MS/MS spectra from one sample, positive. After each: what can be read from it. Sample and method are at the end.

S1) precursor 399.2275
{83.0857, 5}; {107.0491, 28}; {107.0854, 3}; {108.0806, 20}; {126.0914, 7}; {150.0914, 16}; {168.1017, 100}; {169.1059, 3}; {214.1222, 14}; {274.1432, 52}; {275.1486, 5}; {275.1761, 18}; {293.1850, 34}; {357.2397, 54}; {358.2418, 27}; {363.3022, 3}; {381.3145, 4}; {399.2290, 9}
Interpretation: C23H31N2O4+; most likely C23H30N2O4 as [M+H]+. No structure assigned. This scan alone may not settle the call. (p = 0.79). RT = 275 s.
Peaks:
m/z 83.0857 C6H11+
m/z 107.0491 C7H7O+
m/z 108.0806 C7H10N+
m/z 126.0914 C7H12NO+
m/z 150.0914 C9H12NO+
m/z 168.1017 C9H14NO2+
m/z 214.1222 C14H16NO+
m/z 274.1432 C16H20NO3+
m/z 275.1761 C16H23N2O2+
m/z 293.1850 C16H25N2O3+
m/z 399.2290 C23H31N2O4+ precursor

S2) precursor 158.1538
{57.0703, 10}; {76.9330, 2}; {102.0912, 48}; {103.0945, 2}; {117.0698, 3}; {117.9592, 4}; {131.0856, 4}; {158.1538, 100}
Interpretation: C9H20NO+; most likely C9H19NO as [M+H]+. No structure assigned. This scan alone may not settle the call. (p = 0.93). RT = 274 s.
Peaks:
m/z 57.0703 C4H9+
m/z 102.0912 C5H12NO+ (C4H8 lost)
m/z 158.1538 C9H20NO+ precursor

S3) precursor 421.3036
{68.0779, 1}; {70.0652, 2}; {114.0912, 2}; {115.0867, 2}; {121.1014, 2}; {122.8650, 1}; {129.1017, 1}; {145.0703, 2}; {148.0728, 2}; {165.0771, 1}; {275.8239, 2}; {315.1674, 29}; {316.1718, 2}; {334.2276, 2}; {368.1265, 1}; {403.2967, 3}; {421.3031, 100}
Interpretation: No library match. Formula: undetermined. By mass alone: 121.1014 C9H13+, 115.0867 C5H11N2O+, 114.0912 C6H12NO+, 70.0652 C4H8N+. RT = 273 s

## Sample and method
Sample origin: Rattus norvegicus
Instrument: Q Exactive
Setting: site NY
Extract: 50% MeOH
Method: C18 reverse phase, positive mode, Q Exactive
Material: cecum
Study: CMI - SEED - Cecum Metabolomics
